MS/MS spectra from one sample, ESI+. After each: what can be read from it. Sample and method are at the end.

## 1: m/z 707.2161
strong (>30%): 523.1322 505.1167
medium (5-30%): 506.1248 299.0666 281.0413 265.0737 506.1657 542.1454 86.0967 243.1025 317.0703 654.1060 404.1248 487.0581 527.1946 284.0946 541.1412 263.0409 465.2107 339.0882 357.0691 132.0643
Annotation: Small ions: 132.0643 C5H10NO3+, 86.0967 C5H12N+. RT = 33 s

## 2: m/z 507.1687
strong (>30%): 265.0788 [C10H14N2NaO5+]
medium (5-30%): 267.0503 266.0824 303.0719 [C13H11N4O5+]
weak (<5%): 490.1431 [C20H25N3NaO10+ (NH3 lost)] 245.0646 267.0856 253.0513 263.1010 395.1678 473.1359 466.1636 197.1004 483.1516 157.0499 243.0887 137.0472 452.4001 200.0901 262.0815 148.9720 124.0369
Annotation: Ion C20H28N4NaO10+, likely [2M+Na]+ of C10H14N2O5; structure open. This ion alone may not settle the call. RT = 36 s

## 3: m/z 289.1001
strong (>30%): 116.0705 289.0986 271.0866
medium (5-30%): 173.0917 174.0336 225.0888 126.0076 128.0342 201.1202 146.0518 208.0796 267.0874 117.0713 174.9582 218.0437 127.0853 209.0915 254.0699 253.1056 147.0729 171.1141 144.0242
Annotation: Small ions: 116.0705 C5H10NO2+. RT = 100 s

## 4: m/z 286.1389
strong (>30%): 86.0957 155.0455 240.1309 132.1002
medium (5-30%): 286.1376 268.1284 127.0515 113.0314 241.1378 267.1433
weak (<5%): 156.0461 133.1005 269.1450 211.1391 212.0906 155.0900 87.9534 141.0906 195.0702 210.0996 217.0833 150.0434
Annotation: Ion formula probably C12H20N3O5+. A better scan would help confirm this. RT = 139 s

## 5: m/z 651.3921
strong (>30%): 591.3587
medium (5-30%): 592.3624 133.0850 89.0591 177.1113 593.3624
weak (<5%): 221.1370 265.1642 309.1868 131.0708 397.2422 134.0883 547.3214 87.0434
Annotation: Small ions: 89.0591 C4H9O2+. RT = 187 s

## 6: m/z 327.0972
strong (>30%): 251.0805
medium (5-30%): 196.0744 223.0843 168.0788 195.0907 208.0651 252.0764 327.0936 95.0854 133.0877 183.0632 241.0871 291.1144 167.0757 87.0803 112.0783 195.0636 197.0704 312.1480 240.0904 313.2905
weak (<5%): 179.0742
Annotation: Small ions: 95.0854 C7H11+, 87.0803 C5H11O+. RT = 230 s

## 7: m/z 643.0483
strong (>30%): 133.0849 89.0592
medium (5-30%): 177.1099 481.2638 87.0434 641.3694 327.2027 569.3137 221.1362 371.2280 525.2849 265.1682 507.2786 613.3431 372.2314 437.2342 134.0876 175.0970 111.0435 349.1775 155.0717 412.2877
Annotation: Small ions: 89.0592 C4H9O2+, 87.0434 C4H7O2+. RT = 232 s

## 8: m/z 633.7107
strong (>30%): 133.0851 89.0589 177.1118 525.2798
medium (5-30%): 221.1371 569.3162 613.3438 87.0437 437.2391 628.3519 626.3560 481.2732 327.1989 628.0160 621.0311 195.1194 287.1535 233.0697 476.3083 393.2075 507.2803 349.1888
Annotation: Small ions: 89.0589 C4H9O2+, 87.0437 C4H7O2+. RT = 233 s

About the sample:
Organism: Homo sapiens
Acquired on: maXis impact HD
Material: stool (fecal swab)
Extract: 90% ethanol-water
Method: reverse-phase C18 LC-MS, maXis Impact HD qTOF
Dataset: American Gut Phase 1 - Metabolomics
